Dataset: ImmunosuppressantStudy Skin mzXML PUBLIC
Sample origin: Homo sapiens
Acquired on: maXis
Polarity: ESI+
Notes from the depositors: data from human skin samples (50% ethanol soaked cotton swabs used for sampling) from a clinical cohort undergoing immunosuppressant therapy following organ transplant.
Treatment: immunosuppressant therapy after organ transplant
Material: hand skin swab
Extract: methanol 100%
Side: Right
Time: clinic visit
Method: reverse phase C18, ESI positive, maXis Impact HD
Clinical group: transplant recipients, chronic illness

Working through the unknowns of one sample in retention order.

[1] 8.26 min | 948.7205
m/z: 89.0597 | h: 327 | assignment: C4H9O2+; m/z: 117.0914 | h: 118 | assignment: C6H13O2+; m/z: 133.0859 | h: 1000; m/z: 177.1116 | h: 620; m/z: 221.1382 | h: 199 | assignment: C10H21O5+; m/z: 320.2586 | h: 203 | assignment: C20H34NO2+; m/z: 341.3407 | h: 191 | assignment: C22H45O2+; m/z: 385.3660 | h: 127 | assignment: C24H49O3+; m/z: 931.6913 | h: 174 | assignment: C48H99O16+ (NH3 lost); m/z: 948.7185 | h: 783 | assignment: precursor
Annotation: Tentative composition C48H102NO16+. Estimated probability 0.67.

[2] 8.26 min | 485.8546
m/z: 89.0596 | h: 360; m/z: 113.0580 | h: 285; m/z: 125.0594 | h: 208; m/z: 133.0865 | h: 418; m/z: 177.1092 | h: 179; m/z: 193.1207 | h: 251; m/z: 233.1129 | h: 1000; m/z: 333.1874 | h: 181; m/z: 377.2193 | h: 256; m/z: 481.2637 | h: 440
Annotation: Fragments with one fitting formula: 89.0596 C4H9O2+. Often a marker: 89.0596 (polyethylene glycol unit); isomers are possible. No formula scored well. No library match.

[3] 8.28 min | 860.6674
m/z: 89.0594 | h: 299 | assignment: C4H9O2+; m/z: 117.0909 | h: 91 | assignment: C6H13O2+; m/z: 133.0856 | h: 791; m/z: 177.1119 | h: 531; m/z: 221.1381 | h: 184 | assignment: C10H21O5+; m/z: 341.3409 | h: 173 | assignment: C22H45O2+; m/z: 385.3664 | h: 98 | assignment: C24H49O3+; m/z: 843.6386 | h: 293 | assignment: C44H91O14+ (NH3 lost); m/z: 844.6427 | h: 120; m/z: 860.6664 | h: 1000 | assignment: precursor
Annotation: Ion C44H94NO14+, likely [M+NH4]+ of C44H90O14; structure open. Estimated probability 0.74.
Ranked candidates for C44H90O14 [M+NH4]+: CCCCCCCCCCCCCCCCCCOCCOCCOCCOCCOCCOCCOCCOCCOCCOCCOCCOCCOCCO 0.33; other 0.67

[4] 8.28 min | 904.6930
m/z: 89.0593 | h: 335 | assignment: C4H9O2+; m/z: 133.0856 | h: 1000; m/z: 177.1116 | h: 648; m/z: 221.1374 | h: 166 | assignment: C10H21O5+; m/z: 320.2578 | h: 386 | assignment: C20H34NO2+; m/z: 341.3407 | h: 206 | assignment: C22H45O2+; m/z: 385.3655 | h: 140 | assignment: C24H49O3+; m/z: 887.6621 | h: 200 | assignment: C46H95O15+ (NH3 lost); m/z: 888.6689 | h: 140; m/z: 904.6908 | h: 653 | assignment: precursor
Annotation: Tentative composition C46H98NO15+. Estimated probability 0.78.

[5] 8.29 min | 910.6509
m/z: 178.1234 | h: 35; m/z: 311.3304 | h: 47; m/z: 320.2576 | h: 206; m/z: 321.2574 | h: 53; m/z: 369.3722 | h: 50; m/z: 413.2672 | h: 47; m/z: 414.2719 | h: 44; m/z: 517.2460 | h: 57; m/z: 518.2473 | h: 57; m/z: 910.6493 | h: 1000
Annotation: No formula scored well. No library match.

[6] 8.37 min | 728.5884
m/z: 89.0591 | h: 432; m/z: 133.0855 | h: 1000; m/z: 177.1117 | h: 577; m/z: 221.1373 | h: 184; m/z: 227.1263 | h: 103; m/z: 297.3163 | h: 106 | assignment: C20H41O+; m/z: 341.3415 | h: 177 | assignment: C22H45O2+; m/z: 711.5597 | h: 253 | assignment: C38H79O11+ (NH3 lost); m/z: 712.5622 | h: 156; m/z: 728.5873 | h: 385 | assignment: precursor
Annotation: [M+NH4]+ of C38H78O11; a weak lead is CCCCCCCCCCCCCCCCCCOCCOCCOCCOCCOCCOCCOCCOCCOCCOCCO or something close to it. Estimated probability 0.52.
Ranked candidates for C38H78O11 [M+NH4]+: CCCCCCCCCCCCCCCCCCOCCOCCOCCOCCOCCOCCOCCOCCOCCOCCO 0.38; other 0.62

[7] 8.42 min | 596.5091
m/z: 89.0599 | h: 575; m/z: 133.0859 | h: 1000; m/z: 177.1120 | h: 521; m/z: 221.1386 | h: 126; m/z: 239.1476 | h: 136 | assignment: C10H23O6+; m/z: 253.2889 | h: 95 | assignment: C18H37+; m/z: 327.2013 | h: 401 | assignment: C14H31O8+; m/z: 341.3398 | h: 106; m/z: 579.4822 | h: 231 | assignment: C32H67O8+ (NH3 lost); m/z: 580.4828 | h: 135
Annotation: [M+NH4]+ of C32H66O8; a weak lead is CCCCCCCCCCCCCCCCCCOCCOCCOCCOCCOCCOCCOCCO or something close to it. Estimated probability 0.51.
Ranked candidates for C32H66O8 [M+NH4]+: CCCCCCCCCCCCCCCCCCOCCOCCOCCOCCOCCOCCOCCO 0.51; other 0.49

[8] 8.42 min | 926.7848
m/z: 117.0908 | h: 328 | assignment: C6H13O2+; m/z: 141.1628 | h: 310 | assignment: C10H21+; m/z: 169.1948 | h: 237 | assignment: C12H25+; m/z: 183.2096 | h: 247 | assignment: C13H27+; m/z: 253.2881 | h: 799 | assignment: C18H37+; m/z: 311.3302 | h: 941 | assignment: C21H43O+; m/z: 312.3336 | h: 221; m/z: 369.3717 | h: 1000 | assignment: C24H49O2+; m/z: 370.3743 | h: 228; m/z: 926.7847 | h: 535 | assignment: precursor
Annotation: Tentative composition C51H108NO12+. Estimated probability 0.67.
Ranked candidates for C51H104O12 [M+NH4]+: CCCCCCCCCCCCCCCCCCOCC(C)OCC(C)OCC(C)OCC(C)OCC(C)OCC(C)OCC(C)OCC(C)OCC(C)OCC(C)OCC(C)O (in silico) 0.13; other 0.87

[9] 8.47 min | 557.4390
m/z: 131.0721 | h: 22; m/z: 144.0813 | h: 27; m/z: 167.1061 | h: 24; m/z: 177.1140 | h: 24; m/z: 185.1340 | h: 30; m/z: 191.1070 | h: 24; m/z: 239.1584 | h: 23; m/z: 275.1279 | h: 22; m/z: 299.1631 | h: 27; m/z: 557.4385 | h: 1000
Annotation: Tentative composition C30H62NaO7+. Another ion of the same compound would help confirm this.

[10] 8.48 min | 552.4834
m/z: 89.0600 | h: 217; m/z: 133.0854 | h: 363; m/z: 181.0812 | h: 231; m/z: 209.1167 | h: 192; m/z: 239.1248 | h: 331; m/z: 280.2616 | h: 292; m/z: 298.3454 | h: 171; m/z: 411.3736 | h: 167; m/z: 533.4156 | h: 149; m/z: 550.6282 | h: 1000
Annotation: The ion is C30H66NO7+. A better scan would help confirm this.

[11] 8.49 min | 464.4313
m/z: 89.0594 | h: 1000; m/z: 107.0691 | h: 181; m/z: 133.0856 | h: 917; m/z: 135.0901 | h: 142; m/z: 151.0954 | h: 301; m/z: 177.1113 | h: 169; m/z: 195.1226 | h: 825 | assignment: C8H19O5+; m/z: 207.1356 | h: 256; m/z: 447.4046 | h: 291 | assignment: C26H55O5+ (NH3 lost); m/z: 448.4153 | h: 167
Annotation: Tentative composition C26H58NO5+. A better scan would help confirm this. Estimated probability 0.72.
Ranked candidates for C26H54O5 [M+NH4]+: 2-[2-[2-(2-octadecoxyethoxy)ethoxy]ethoxy]ethanol, CCCCCCCCCCCCCCCCCCOCCOCCOCCOCCO 0.24; 1-[2-[2-[2-(2-hexoxyethoxy)ethoxy]ethoxy]ethoxy]dodecane, CCCCCCCCCCCCOCCOCCOCCOCCOCCCCCC 0.05; other 0.71

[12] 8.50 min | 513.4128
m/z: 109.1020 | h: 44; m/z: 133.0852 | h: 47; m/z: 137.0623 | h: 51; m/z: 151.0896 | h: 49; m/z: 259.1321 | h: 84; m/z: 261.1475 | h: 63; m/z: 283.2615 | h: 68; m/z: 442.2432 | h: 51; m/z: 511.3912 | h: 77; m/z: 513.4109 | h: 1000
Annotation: The ion is C28H58NaO6+. Another ion of the same compound would help confirm this.

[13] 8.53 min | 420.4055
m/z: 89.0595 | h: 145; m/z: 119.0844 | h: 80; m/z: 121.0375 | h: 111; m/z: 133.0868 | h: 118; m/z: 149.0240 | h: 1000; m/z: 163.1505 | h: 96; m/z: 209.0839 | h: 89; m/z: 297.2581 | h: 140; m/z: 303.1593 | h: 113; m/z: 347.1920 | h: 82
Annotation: The ion is C24H54NO4+. A better scan would help confirm this.

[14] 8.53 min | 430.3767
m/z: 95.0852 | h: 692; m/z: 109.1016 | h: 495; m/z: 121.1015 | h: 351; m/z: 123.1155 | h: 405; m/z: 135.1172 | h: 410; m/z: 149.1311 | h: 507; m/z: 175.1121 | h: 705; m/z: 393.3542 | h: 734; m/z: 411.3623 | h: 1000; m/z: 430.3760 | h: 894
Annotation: Ion C29H49O2+, likely [M+H]+ of C29H48O2; structure open. What was isolated is the M+1 isotope of that ion. Estimated probability 0.78.

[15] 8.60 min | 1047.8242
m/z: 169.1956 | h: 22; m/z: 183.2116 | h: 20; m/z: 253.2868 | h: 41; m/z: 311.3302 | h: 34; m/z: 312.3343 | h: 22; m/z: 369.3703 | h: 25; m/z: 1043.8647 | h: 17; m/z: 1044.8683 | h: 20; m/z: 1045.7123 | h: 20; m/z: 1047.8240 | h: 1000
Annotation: Tentative composition C57H116NaO14+. Another ion of the same compound would help confirm this.

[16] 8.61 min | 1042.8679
m/z: 111.1171 | h: 242 | assignment: C8H15+; m/z: 117.0905 | h: 426 | assignment: C6H13O2+; m/z: 141.1613 | h: 212; m/z: 169.1944 | h: 286 | assignment: C12H25+; m/z: 197.2263 | h: 234 | assignment: C14H29+; m/z: 233.1757 | h: 216 | assignment: C12H25O4+; m/z: 253.2882 | h: 1000 | assignment: C18H37+; m/z: 311.3307 | h: 651 | assignment: C21H43O+; m/z: 369.3711 | h: 986 | assignment: C24H49O2+; m/z: 1042.8654 | h: 780 | assignment: precursor
Annotation: Ion C57H120NO14+, likely [M+NH4]+ of C57H116O14; structure open. Estimated probability 0.77.
Ranked candidates for C57H116O14 [M+NH4]+: CCCCCCCCCCCCCCCCCCOCC(C)OCC(C)OCC(C)OCC(C)OCC(C)OCC(C)OCC(C)OCC(C)OCC(C)OCC(C)OCC(C)OCC(C)OCC(C)O (in silico) 0.13; CCCCCCCCCCCCCCCCCCOC(C)COC(C)COC(C)COC(C)COC(C)COC(C)COC(C)COC(C)COC(C)COC(C)COC(C)COC(C)COC(C)CO (in silico) 0.03; other 0.84

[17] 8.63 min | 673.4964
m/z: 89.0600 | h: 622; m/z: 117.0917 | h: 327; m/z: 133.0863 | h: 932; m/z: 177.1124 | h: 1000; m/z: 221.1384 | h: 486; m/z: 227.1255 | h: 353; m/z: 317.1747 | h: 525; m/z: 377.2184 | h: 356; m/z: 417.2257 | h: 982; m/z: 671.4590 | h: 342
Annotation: Fragments with one fitting formula: 117.0917 C6H13O2+, 89.0600 C4H9O2+. Often a marker: 89.0600 (polyethylene glycol unit); isomers are possible. No formula scored well. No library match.

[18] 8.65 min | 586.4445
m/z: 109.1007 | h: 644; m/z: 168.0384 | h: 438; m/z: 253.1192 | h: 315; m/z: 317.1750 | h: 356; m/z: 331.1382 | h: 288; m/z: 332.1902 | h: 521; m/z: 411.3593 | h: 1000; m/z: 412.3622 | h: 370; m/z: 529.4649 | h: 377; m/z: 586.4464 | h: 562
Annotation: Fragments with one fitting formula: 109.1007 C8H13+. No formula scored well. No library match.

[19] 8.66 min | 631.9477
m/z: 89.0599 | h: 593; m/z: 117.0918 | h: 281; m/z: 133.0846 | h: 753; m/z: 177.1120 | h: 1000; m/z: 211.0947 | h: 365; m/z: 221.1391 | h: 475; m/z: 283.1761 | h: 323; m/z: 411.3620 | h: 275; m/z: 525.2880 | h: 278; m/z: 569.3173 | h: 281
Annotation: Fragments with one fitting formula: 117.0918 C6H13O2+, 89.0599 C4H9O2+. Often a marker: 89.0599 (polyethylene glycol unit); isomers are possible. No formula scored well. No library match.

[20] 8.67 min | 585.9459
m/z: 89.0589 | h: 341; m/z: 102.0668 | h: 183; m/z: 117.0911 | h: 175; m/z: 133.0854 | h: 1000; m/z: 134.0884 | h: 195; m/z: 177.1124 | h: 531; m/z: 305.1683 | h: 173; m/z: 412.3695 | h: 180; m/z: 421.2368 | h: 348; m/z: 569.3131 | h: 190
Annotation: Fragments with one fitting formula: 89.0589 C4H9O2+. Often a marker: 89.0589 (polyethylene glycol unit); isomers are possible. No formula scored well. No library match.

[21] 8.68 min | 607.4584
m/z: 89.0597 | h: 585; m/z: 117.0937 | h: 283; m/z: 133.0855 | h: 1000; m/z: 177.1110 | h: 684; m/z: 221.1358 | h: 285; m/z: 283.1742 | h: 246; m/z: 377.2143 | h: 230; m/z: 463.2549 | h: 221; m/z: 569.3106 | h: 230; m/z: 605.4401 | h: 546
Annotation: Tentative composition C36H63O7+.

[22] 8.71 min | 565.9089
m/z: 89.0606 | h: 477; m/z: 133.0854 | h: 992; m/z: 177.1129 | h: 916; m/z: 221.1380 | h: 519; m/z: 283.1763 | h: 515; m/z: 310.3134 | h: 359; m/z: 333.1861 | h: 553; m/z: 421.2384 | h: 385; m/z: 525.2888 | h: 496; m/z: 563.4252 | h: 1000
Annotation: Fragments with one fitting formula: 89.0606 C4H9O2+. Often a marker: 89.0606 (polyethylene glycol unit); isomers are possible. No formula scored well. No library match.

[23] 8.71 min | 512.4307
m/z: 95.0829 | h: 325; m/z: 99.0448 | h: 566 | assignment: C5H7O2+; m/z: 101.0606 | h: 309 | assignment: C5H9O2+; m/z: 133.1008 | h: 1000; m/z: 151.1126 | h: 309 | assignment: C10H15O+; m/z: 157.0996 | h: 385; m/z: 165.1294 | h: 426; m/z: 175.1118 | h: 563 | assignment: C12H15O+; m/z: 193.1235 | h: 770 | assignment: C12H17O2+; m/z: 211.1328 | h: 640 | assignment: C12H19O3+
Annotation: Ion C30H58NO5+, likely [M+NH4]+ of C30H54O5; structure open. Estimated probability 0.73.

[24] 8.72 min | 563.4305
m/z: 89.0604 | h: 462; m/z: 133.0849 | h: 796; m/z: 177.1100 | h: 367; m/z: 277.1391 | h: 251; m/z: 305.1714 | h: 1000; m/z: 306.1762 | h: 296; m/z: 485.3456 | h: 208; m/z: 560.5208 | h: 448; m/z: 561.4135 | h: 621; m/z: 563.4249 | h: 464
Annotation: Tentative composition C34H59O6+. A better scan would help confirm this. Some main peaks are unassigned, so the spectrum may be mixed.

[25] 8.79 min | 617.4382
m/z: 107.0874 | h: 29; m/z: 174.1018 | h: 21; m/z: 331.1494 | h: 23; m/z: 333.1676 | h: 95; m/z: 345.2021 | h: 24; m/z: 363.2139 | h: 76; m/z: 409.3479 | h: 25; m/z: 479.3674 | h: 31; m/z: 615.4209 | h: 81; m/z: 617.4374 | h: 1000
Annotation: No formula scored well. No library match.

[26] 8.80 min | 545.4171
m/z: 261.1457 | h: 1000 | assignment: C14H22NaO3+; m/z: 262.1504 | h: 168; m/z: 479.3691 | h: 92 | assignment: C27H52NaO5+ (C5H6 lost); m/z: 545.4167 | h: 256 | assignment: precursor
Annotation: Tentative composition C32H58NaO5+. Estimated probability 0.80.

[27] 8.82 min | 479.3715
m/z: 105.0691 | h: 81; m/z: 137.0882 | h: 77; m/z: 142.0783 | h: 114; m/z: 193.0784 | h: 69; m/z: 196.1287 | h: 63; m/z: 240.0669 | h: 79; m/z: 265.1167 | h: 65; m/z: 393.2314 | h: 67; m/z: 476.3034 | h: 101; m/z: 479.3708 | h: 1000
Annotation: The ion is C27H52NaO5+. Another ion of the same compound would help confirm this.

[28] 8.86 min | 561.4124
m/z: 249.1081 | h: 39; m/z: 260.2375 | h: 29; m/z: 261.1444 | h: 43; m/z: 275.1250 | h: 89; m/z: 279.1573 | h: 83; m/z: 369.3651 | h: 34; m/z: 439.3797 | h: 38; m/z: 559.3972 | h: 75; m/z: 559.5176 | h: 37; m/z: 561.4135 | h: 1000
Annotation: Tentative composition C32H58NaO6+. Another ion of the same compound would help confirm this.

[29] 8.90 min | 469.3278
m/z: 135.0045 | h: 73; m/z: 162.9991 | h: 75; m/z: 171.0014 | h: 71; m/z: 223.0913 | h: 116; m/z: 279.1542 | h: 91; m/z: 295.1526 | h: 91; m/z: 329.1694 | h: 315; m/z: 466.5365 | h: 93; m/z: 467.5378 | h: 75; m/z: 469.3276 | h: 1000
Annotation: Tentative composition C28H46NaO4+.

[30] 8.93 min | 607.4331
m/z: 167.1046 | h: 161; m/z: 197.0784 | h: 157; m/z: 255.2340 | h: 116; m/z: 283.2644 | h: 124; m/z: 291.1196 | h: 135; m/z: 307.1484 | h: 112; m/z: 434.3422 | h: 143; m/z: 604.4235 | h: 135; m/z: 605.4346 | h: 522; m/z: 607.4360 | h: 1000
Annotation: Tentative composition C37H60NaO5+. Another ion of the same compound would help confirm this.

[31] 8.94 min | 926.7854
m/z: 117.0918 | h: 551 | assignment: C6H13O2+; m/z: 127.1476 | h: 300 | assignment: C9H19+; m/z: 155.1788 | h: 271 | assignment: C11H23+; m/z: 233.1745 | h: 251 | assignment: C12H25O4+; m/z: 253.2880 | h: 807 | assignment: C18H37+; m/z: 254.2936 | h: 253; m/z: 311.3301 | h: 971 | assignment: C21H43O+; m/z: 312.3336 | h: 236; m/z: 369.3712 | h: 1000 | assignment: C24H49O2+; m/z: 926.7858 | h: 671 | assignment: precursor
Annotation: Tentative composition C51H108NO12+. Estimated probability 0.67.
Ranked candidates for C51H104O12 [M+NH4]+: CCCCCCCCCCCCCCCCCCOCC(C)OCC(C)OCC(C)OCC(C)OCC(C)OCC(C)OCC(C)OCC(C)OCC(C)OCC(C)OCC(C)O (in silico) 0.13; other 0.87

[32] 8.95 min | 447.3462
m/z: 121.0206 | h: 52; m/z: 149.0231 | h: 1000 | assignment: C8H5O3+; m/z: 150.0269 | h: 134; m/z: 168.0383 | h: 62; m/z: 199.0760 | h: 57 | assignment: C13H11O2+; m/z: 210.0840 | h: 54; m/z: 225.0687 | h: 58; m/z: 307.1899 | h: 54 | assignment: C18H27O4+; m/z: 383.3499 | h: 54; m/z: 399.2376 | h: 64
Annotation: Ion C28H47O4+, likely [M+H]+ of C28H46O4; structure open. Class: Benzene and substituted derivatives. Estimated probability 0.85.
Ranked candidates for C28H46O4 [M+H]+: CC(CCC(=O)OCC=CCO)C1CCC2C3CCC4CC(O)CCC4(C)C3CCC12C 0.06; bis(2-propylheptyl) benzene-1,2-dicarboxylate, CCCCCC(CCC)COC(=O)c1ccccc1C(=O)OCC(CCC)CCCCC 0.04; other 0.90

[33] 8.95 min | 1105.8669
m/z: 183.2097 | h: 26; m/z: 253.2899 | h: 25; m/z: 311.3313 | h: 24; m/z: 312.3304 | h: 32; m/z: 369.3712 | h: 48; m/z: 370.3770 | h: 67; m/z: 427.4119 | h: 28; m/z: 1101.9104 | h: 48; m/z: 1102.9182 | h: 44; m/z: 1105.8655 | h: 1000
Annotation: Tentative composition C60H122NaO15+. Another ion of the same compound would help confirm this.

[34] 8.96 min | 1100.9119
m/z: 117.0901 | h: 335 | assignment: C6H13O2+; m/z: 169.1946 | h: 264 | assignment: C12H25+; m/z: 183.2107 | h: 305 | assignment: C13H27+; m/z: 197.2272 | h: 293 | assignment: C14H29+; m/z: 233.1773 | h: 266 | assignment: C15H23NO+•; m/z: 253.2891 | h: 681 | assignment: C18H37+; m/z: 311.3304 | h: 672 | assignment: C21H43O+; m/z: 369.3705 | h: 1000 | assignment: C24H49O2+; m/z: 427.4171 | h: 235; m/z: 1100.9055 | h: 852 | assignment: precursor
Annotation: Tentative composition C60H126NO15+. Estimated probability 0.81.
